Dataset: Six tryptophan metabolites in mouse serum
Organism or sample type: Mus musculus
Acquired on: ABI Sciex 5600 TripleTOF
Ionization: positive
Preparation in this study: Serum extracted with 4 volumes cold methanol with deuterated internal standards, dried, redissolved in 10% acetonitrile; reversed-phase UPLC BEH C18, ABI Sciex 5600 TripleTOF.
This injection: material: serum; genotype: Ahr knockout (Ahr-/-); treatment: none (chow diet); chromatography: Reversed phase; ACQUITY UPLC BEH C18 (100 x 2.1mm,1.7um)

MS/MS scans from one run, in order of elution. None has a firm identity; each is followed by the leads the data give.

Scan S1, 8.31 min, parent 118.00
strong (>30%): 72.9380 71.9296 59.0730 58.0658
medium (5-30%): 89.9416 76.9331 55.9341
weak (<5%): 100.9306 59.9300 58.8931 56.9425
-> Reads as inorganic or metal-containing ion. (p = 0.80)

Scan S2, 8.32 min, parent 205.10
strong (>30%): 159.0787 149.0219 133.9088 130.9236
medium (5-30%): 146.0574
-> Reads as inorganic or metal-containing ion. A better scan would help confirm this. (p = 0.78)

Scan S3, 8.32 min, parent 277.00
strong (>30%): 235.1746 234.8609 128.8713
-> Reads as inorganic or metal-containing ion. A better scan would help confirm this. (p = 0.78)

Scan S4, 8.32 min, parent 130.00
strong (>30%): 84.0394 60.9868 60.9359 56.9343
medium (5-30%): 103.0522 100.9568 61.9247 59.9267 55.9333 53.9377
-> Reads as inorganic or metal-containing ion. A better scan would help confirm this. (p = 0.78)

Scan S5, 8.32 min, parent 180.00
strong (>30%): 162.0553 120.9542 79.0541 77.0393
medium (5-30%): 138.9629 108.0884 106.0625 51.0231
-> Reads as inorganic or metal-containing ion. A better scan would help confirm this. (p = 0.78)

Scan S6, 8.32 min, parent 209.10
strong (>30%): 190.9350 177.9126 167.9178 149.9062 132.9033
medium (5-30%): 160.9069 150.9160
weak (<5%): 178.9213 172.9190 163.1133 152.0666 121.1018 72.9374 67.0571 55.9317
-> Reads as inorganic or metal-containing ion. (p = 0.80)

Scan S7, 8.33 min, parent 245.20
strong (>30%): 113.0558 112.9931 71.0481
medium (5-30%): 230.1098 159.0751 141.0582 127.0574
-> Reads as inorganic or metal-containing ion. A better scan would help confirm this. (p = 0.78)

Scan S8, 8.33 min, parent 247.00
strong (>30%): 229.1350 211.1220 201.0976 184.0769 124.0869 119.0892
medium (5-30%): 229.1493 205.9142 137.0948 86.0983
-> Reads as inorganic or metal-containing ion. A better scan would help confirm this. (p = 0.78)
